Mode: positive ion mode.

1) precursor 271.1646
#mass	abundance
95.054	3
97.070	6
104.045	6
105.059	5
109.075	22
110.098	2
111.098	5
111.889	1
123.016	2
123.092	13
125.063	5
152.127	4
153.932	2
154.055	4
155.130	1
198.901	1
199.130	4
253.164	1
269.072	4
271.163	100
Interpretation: Fragments with one fitting formula: 123.092 C7H11N2+. Formula candidates: C13H23N2O4+ (36% of fragment height). Retention time: 222 s.

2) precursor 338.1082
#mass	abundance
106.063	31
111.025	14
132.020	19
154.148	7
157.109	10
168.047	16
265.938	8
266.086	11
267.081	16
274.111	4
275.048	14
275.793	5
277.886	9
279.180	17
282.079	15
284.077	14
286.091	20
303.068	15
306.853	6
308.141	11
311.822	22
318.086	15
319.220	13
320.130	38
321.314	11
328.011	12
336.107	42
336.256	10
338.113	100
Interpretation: Neutral losses: H2O + NH3 to 303.068, 3 H2O to 284.077. Retention time: 300 s.

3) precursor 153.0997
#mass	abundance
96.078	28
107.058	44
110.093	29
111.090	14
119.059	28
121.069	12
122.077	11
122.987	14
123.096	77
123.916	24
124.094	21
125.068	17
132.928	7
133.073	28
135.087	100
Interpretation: Neutral losses: C2H4 to 125.068, C2H2O to 111.090, HNCO to 110.093. Retention time: 312 s.

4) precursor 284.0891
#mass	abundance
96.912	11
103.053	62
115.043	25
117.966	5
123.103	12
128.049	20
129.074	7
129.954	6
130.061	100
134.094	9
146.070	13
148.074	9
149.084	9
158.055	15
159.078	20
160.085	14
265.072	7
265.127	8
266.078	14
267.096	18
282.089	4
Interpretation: Neutral losses: H2O to 266.078. Formula candidates: C14H15NNaO4+ (71% of fragment height). Retention time: 319 s.

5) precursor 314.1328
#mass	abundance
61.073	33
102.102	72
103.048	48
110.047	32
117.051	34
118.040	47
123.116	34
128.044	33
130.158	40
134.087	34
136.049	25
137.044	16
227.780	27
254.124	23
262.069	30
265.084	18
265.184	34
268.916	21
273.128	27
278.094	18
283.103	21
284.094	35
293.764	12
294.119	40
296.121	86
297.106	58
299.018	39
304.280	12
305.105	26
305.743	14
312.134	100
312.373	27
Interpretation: Neutral losses: NH3 to 297.106, H2O to 296.121. Fragments with one fitting formula: 130.158 C8H20N+, 103.048 C3H7N2O2+, 102.102 C4H12N3+. Retention time: 364 s.

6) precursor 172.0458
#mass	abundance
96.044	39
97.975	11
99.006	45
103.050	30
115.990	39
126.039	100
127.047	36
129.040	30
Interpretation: Neutral losses: HNCO to 129.040, CH2O2 to 126.039. Retention time: 377 s.

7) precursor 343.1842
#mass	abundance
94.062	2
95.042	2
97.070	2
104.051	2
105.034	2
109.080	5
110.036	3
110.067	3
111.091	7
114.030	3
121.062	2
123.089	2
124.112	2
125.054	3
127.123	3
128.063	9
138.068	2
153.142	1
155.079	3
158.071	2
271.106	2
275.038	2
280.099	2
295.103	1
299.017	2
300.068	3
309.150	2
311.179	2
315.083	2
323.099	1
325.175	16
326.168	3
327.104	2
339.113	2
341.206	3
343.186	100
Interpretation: Fragments with one fitting formula: 127.123 C7H15N2+. Formula candidates: C16H27N2O6+ (60% of fragment height); C14H28N2NaO6+ (64% of fragment height). Retention time: 380 s.

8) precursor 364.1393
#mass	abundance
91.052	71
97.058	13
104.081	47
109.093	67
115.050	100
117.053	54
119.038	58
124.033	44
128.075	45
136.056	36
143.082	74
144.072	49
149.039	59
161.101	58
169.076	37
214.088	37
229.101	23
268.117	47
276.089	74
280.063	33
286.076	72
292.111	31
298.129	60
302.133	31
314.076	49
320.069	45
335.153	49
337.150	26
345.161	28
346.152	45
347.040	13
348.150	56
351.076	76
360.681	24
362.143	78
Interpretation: Fragments with one fitting formula: 117.053 C5H9O3+, 104.081 C3H10N3O+. Retention time: 419 s.

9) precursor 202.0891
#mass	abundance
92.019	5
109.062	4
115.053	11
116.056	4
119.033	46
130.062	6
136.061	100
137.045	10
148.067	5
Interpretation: Ion formula probably C9H16NO2S+. This scan alone may not settle the call. Some main peaks are unassigned, so the spectrum may be mixed. Retention time: 422 s.

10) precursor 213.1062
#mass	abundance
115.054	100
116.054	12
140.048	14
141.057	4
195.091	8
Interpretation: Formula candidates: C10H17N2OS+ (57% of fragment height). Retention time: 429 s.

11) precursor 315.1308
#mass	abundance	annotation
283.107	100	C16H15N2O3+
284.109	17
Interpretation: Ion formula probably C17H19N2O4+. This scan alone may not settle the call. Retention time: 440 s.
Candidates for C17H18N2O4 [M+H]+, with the chance of each: DMCM, CCc1c(C(=O)OC)ncc2[nH]c3cc(OC)c(OC)cc3c12 (27%) | something else (73%)

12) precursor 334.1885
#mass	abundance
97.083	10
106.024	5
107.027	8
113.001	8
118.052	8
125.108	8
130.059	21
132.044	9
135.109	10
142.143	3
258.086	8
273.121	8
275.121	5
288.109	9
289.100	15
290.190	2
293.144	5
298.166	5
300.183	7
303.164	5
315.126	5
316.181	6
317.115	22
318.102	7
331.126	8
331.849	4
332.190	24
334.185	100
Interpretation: Neutral losses: 2 H2O to 298.166. Fragments with one fitting formula: 125.108 C7H13N2+. Retention time: 470 s.

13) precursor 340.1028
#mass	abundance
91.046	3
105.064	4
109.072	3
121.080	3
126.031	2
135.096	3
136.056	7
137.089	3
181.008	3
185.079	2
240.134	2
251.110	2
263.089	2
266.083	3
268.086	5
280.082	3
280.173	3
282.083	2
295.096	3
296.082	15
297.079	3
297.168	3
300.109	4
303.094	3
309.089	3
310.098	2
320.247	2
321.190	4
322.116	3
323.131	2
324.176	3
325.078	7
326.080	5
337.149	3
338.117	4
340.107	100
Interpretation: Neutral losses: C2H4O2 to 280.082. Fragments with one fitting formula: 105.064 C3H9N2O2+. Retention time: 472 s.

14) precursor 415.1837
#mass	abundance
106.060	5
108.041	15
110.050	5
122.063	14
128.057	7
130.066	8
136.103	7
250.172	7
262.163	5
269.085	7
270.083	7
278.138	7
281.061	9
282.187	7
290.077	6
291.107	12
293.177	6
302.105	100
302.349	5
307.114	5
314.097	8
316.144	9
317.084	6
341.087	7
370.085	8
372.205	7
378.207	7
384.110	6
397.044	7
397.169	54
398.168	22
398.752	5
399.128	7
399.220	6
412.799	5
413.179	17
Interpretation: Neutral losses: H2O to 397.169. Formula candidates: C23H28FN2O2S+ (73% of fragment height). Retention time: 495 s.

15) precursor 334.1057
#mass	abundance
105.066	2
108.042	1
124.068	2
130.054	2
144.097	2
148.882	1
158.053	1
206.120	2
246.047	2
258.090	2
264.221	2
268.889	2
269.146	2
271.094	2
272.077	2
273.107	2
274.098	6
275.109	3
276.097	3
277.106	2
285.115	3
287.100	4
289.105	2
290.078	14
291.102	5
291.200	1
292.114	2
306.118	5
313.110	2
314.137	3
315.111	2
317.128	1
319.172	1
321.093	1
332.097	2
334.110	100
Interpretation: Formula candidates: C12H20N3O6S+ (67% of fragment height). Retention time: 501 s.

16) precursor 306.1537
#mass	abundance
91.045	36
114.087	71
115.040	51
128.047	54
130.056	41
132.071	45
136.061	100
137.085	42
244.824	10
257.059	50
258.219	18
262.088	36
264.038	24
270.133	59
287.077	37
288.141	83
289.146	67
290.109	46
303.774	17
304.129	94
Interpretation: Neutral losses: H2O to 288.141, 2 H2O to 270.133. Retention time: 506 s.

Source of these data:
Source: Bacteria (unidentified marine isolate)
MS platform: micrOTOF-Q II
Insecticidal activity class: C
Method: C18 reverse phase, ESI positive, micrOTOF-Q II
Extract: ethyl acetate
Material: bacterial culture extract
Medium: A1 liquid medium
Title: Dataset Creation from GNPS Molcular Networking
Tags: Marine, Bacteria
